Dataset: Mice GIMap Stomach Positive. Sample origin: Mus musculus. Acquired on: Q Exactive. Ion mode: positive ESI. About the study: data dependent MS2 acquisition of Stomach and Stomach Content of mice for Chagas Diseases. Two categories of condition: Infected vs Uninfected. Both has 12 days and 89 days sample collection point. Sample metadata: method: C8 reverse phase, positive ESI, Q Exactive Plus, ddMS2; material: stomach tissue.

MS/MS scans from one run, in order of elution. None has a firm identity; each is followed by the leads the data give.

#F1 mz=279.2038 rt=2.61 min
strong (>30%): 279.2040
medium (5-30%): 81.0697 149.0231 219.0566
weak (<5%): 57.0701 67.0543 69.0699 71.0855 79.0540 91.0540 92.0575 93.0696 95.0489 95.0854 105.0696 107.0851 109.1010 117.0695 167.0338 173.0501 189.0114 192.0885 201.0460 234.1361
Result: Ion formula probably C14H28N2NaO2+. Another ion of the same compound would help confirm this.

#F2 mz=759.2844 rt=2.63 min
strong (>30%): 297.1227 [C17H17N2O3+] 583.2538 [C33H35N4O6+]
medium (5-30%): 70.0651 [C4H8N+] 84.0807 [C5H10N+] 86.0963 [C5H12N+] 209.1072 [C14H13N2+] 210.1144 237.1021 [C15H13N2O+] 238.1097 [C15H14N2O+•] 269.1280 [C16H17N2O2+] 299.1386 [C17H19N2O3+]
weak (<5%): 72.0807 84.0443 110.0713 120.0805 [C8H10N+] 129.1019 [C6H13N2O+] 225.1019 [C14H13N2O+] 227.1176 251.1177 253.1333 279.1119 [C17H15N2O2+]
Result: Ion formula probably C39H43N4O12+. Class: Tetrapyrroles and derivatives.

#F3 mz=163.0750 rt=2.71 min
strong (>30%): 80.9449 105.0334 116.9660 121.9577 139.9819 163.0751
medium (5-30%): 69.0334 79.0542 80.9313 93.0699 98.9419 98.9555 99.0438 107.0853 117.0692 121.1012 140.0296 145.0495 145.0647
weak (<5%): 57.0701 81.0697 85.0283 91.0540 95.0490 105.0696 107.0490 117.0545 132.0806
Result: Ion formula C10H11O2+; adduct and structure open. Some main peaks are unassigned, so the spectrum may be mixed.
